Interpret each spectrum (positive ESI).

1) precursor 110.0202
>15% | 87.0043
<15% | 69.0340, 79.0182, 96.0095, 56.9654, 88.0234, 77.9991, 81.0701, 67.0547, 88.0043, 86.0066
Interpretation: No confident formula. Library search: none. Retention 1.2 min.

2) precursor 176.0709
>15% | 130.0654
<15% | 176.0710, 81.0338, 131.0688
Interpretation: C10H10NO2+; most likely C10H9NO2 as [M+H]+. No structure assigned. Estimated probability 0.84. Retention 1.3 min.
Chance of each structure for C10H9NO2 [M+H]+: Indole-3-acetic acid, O=C(O)Cc1c[nH]c2ccccc12: 0.27; none of these: 0.73
Peak formulas, by exact mass: 81.0338: C5H5O+ (loss of C5H5NO); 130.0654: C9H8N+ (loss of CH2O2); 176.0710: C10H10NO2+ (precursor)

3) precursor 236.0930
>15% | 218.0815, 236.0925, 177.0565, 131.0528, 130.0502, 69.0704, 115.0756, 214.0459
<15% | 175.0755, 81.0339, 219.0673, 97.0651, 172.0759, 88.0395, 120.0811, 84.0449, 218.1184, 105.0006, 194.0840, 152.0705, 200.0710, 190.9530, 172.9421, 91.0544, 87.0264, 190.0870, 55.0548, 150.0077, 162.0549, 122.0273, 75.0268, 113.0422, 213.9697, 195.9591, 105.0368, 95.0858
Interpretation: Ion formula probably C12H14NO4+. This scan alone may not settle the call. Estimated probability 0.72. Retention 1.3 min.
Peak formulas, by exact mass: 55.0548: C4H7+ (loss of C8H7NO4); 69.0704: C5H9+ (loss of C7H5NO4); 81.0339: C5H5O+ (loss of C7H9NO3); 84.0449: C4H6NO+ (loss of C8H8O3); 88.0395: C3H6NO2+ (loss of C9H8O2); 91.0544: C7H7+ (loss of C5H7NO4); 95.0858: C7H11+ (loss of C5H3NO4); 97.0651: C6H9O+ (loss of C6H5NO3); 115.0756: C6H11O2+ (loss of C6H3NO2); 120.0811: C8H10N+ (loss of C4H4O4); 130.0502: C5H8NO3+ (loss of C7H6O); 152.0705: C8H10NO2+ (loss of C4H4O2); 162.0549: C9H8NO2+ (loss of C3H6O2); 172.0759: C11H10NO+ (loss of CH2O2 + H2O); 175.0755: C11H11O2+ (loss of CH3NO2); 190.0870: C11H12NO2+ (loss of CH2O2); 200.0710: C12H10NO2+ (loss of 2 H2O); 218.0815: C12H12NO3+ (loss of H2O); 236.0925: C12H14NO4+ (precursor)

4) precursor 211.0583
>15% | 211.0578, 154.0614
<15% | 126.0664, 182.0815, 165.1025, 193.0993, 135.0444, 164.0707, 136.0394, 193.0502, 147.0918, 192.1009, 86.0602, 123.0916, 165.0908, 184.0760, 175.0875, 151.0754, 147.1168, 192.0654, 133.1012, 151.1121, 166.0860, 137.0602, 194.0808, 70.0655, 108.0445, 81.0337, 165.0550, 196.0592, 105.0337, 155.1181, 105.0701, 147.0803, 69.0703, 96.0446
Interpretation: Ion formula probably C8H12NaO5+. This scan alone may not settle the call. Retention 1.2 min.

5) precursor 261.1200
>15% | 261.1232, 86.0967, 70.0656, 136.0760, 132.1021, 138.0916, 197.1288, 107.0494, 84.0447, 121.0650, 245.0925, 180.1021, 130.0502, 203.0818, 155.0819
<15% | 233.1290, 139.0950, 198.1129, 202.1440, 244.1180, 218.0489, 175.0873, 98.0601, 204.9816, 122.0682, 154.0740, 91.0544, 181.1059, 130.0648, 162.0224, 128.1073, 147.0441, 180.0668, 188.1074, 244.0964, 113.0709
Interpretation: Fragments with one fitting formula: 155.0819 C7H11N2O2+, 130.0502 C5H8NO3+, 128.1073 C7H14NO+, 113.0709 C5H9N2O+, 91.0544 C7H7+, 86.0967 C5H12N+, 84.0447 C4H6NO+, 70.0656 C4H8N+. Possible markers: 86.0967 (leucine or isoleucine immonium), 84.0447 (glutamate or glutamine fragment), 70.0656 (proline immonium). Formula candidates: C9H17N4O5+ (score 0.47, explains 65%). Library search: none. Retention 1.3 min.

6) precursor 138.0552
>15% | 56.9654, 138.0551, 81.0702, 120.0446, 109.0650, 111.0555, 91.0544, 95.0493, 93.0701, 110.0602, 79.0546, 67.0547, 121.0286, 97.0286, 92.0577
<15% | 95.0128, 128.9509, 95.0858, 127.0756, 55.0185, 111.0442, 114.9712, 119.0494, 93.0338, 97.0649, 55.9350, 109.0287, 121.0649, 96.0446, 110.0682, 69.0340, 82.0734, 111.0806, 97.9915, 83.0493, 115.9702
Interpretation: Ion formula C7H8NO2+; adduct and structure open. May be an in-source fragment. Retention 1.2 min.

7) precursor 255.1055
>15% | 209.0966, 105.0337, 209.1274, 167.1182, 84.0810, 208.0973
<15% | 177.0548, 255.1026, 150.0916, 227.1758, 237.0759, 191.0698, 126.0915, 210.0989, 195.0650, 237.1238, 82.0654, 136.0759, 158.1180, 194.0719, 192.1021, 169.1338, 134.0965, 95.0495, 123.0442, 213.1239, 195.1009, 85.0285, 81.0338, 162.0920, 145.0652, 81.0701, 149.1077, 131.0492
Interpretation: No confident formula. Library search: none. Retention 1.2 min.

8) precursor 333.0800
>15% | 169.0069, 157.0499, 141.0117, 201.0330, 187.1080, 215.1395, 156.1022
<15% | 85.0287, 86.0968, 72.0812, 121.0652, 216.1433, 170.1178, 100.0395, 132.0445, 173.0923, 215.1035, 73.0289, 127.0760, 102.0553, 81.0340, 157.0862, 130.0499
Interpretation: Fragments with one fitting formula: 121.0652 C8H9O+, 100.0395 C4H6NO2+, 86.0968 C5H12N+, 85.0287 C4H5O2+, 72.0812 C4H10N+. No confident formula. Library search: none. Retention 1.2 min.

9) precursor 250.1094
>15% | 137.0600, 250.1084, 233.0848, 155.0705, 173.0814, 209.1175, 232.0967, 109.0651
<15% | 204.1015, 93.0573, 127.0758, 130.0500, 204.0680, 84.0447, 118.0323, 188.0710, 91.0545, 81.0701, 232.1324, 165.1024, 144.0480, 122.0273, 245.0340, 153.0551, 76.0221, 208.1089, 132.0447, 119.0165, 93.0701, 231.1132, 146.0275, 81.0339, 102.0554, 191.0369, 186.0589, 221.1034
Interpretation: Fragments with one fitting formula: 153.0551 C8H9O3+, 130.0500 C5H8NO3+, 127.0758 C7H11O2+, 109.0651 C7H9O+, 102.0554 C4H8NO2+, 93.0701 C7H9+, 91.0545 C7H7+, 84.0447 C4H6NO+, 81.0701 C6H9+, 81.0339 C5H5O+. No confident formula. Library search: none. Retention 1.2 min.

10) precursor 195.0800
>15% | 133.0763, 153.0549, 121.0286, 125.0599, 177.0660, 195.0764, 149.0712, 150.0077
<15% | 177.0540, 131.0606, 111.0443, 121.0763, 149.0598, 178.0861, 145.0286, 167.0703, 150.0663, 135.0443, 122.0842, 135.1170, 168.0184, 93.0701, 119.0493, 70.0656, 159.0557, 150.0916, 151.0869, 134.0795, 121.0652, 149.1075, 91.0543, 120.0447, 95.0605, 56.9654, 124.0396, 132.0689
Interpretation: Fragments with one fitting formula: 93.0701 C7H9+. No confident formula. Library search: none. Retention 1.2 min.

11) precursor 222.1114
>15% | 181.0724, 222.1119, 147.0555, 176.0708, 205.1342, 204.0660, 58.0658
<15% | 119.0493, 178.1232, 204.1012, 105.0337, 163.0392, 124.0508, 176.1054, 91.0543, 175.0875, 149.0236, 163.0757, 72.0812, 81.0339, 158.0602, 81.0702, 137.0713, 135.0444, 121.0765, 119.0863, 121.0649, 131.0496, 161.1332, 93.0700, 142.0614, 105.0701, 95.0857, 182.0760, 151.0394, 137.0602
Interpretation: Ion formula probably C12H16NO3+. This scan alone may not settle the call. Retention 1.1 min.

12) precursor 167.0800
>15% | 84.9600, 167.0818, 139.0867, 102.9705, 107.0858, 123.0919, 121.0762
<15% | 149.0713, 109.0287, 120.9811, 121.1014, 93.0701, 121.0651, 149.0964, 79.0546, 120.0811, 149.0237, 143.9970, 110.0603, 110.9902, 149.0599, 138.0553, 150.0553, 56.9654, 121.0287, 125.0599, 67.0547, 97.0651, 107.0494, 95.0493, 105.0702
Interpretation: C8H11N2O2+; most likely C8H10N2O2 as [M+H]+. No structure assigned. Retention 1.3 min.

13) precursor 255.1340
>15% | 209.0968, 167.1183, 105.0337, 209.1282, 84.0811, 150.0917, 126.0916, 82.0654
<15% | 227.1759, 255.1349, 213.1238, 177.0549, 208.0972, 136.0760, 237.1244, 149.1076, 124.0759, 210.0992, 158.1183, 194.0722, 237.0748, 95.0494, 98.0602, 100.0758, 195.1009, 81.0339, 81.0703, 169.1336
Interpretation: C12H19N2O4+; most likely C12H18N2O4 as [M+H]+. No structure assigned. Estimated probability 0.77. Retention 1.2 min.
Chance of each structure for C12H18N2O4 [M+H]+: CC#CC(=O)NCCCCC(NC(C)=O)C(=O)O (in silico): 0.12; 2-acetamido-6-(5-oxo-2H-pyrrol-1-yl)hexanoic acid, CC(=O)NC(CCCCN1CC=CC1=O)C(=O)O: 0.09; none of these: 0.79
Peak formulas, by exact mass: 82.0654: C5H8N+ (loss of C7H11NO4); 84.0811: C5H10N+ (loss of C7H9NO4); 105.0337: C7H5O+ (loss of C5H14N2O3); 124.0759: C7H10NO+ (loss of C5H9NO3); 126.0916: C7H12NO+ (loss of C5H7NO3); 136.0760: C8H10NO+ (loss of C4H9NO3); 149.1076: C9H13N2+ (loss of C3H6O4); 150.0917: C9H12NO+ (loss of C3H7NO3); 158.1183: C8H16NO2+ (loss of C4H3NO2); 167.1183: C9H15N2O+ (loss of C3H4O3); 177.0549: C10H9O3+ (loss of C2H10N2O); 208.0972: C11H14NO3+ (loss of CH5NO); 209.1282: C11H17N2O2+ (loss of CH2O2); 213.1238: C10H17N2O3+ (loss of C2H2O); 237.1244: C12H17N2O3+ (loss of H2O); 255.1349: C12H19N2O4+ (precursor)

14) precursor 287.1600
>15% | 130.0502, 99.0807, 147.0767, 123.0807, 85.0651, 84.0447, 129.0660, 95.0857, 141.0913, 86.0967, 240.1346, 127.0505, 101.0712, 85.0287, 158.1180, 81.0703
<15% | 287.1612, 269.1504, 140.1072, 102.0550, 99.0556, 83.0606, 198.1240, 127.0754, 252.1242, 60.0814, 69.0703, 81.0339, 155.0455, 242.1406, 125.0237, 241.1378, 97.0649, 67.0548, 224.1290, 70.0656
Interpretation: C13H23N2O5+; most likely C13H22N2O5 as [M+H]+. No structure assigned. Likely class: Carboxylic acids and derivatives. Estimated probability 0.80. Retention 1.2 min.
Peak formulas, by exact mass: 60.0814: C3H10N+; 67.0548: C5H7+; 69.0703: C5H9+; 81.0339: C5H5O+; 81.0703: C6H9+; 83.0606: C4H7N2+; 84.0447: C4H6NO+; 85.0287: C4H5O2+; 85.0651: C5H9O+; 86.0967: C5H12N+; 95.0857: C7H11+ (loss of C6H12N2O5); 97.0649: C6H9O+ (loss of C7H14N2O4); 99.0556: C4H7N2O+ (loss of C9H16O4); 99.0807: C6H11O+ (loss of C7H12N2O4); 101.0712: C4H9N2O+ (loss of C9H14O4); 102.0550: C4H8NO2+ (loss of C9H15NO3); 123.0807: C8H11O+ (loss of C5H12N2O4); 125.0237: C6H5O3+ (loss of C7H18N2O2); 127.0505: C5H7N2O2+ (loss of C8H16O3); 127.0754: C7H11O2+ (loss of C6H12N2O3); 129.0660: C5H9N2O2+ (loss of C8H14O3); 130.0502: C5H8NO3+ (loss of C8H15NO2); 140.1072: C8H14NO+ (loss of C5H9NO4); 141.0913: C8H13O2+ (loss of C5H10N2O3); 147.0767: C5H11N2O3+ (loss of C8H12O2); 155.0455: C6H7N2O3+ (loss of C7H16O2); 158.1180: C8H16NO2+ (loss of C5H7NO3); 252.1242: C13H18NO4+ (loss of H2O + NH3); 269.1504: C13H21N2O4+ (loss of H2O); 287.1612: C13H23N2O5+ (precursor)

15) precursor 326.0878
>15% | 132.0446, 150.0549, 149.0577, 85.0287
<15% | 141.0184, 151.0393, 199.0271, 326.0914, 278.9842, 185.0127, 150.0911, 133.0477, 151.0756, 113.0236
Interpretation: Ion formula probably C14H16NO8+. Estimated probability 0.64. Retention 1.2 min.
Peak formulas, by exact mass: 85.0287: C4H5O2+; 132.0446: C8H6NO+ (loss of C6H10O7); 141.0184: C6H5O4+ (loss of C8H11NO4); 150.0549: C8H8NO2+ (loss of C6H8O6); 150.0911: C9H12NO+ (loss of C5H4O7); 151.0393: C8H7O3+ (loss of C6H9NO5); 326.0914: C14H16NO8+ (precursor)

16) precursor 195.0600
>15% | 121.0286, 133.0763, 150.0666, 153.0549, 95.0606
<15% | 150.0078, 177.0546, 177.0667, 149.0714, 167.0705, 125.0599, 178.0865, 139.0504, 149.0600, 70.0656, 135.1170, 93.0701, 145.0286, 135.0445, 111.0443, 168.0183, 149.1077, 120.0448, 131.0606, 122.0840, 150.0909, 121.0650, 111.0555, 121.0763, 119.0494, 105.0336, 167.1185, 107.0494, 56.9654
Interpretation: Fragments with one fitting formula: 133.0763 C8H9N2+, 95.0606 C5H7N2+, 93.0701 C7H9+, 70.0656 C4H8N+. No confident formula. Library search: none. Retention 1.1 min.

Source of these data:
Species: Homo sapiens
Instrument: Q Exactive
Study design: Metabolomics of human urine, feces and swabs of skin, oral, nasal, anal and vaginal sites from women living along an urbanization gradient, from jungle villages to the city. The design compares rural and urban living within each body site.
Sample: clinical group: healthy; extract: methanol; method: C18 positive ESI, Q Exactive; material: urine
Title: Amerindians UrbanizationGradient
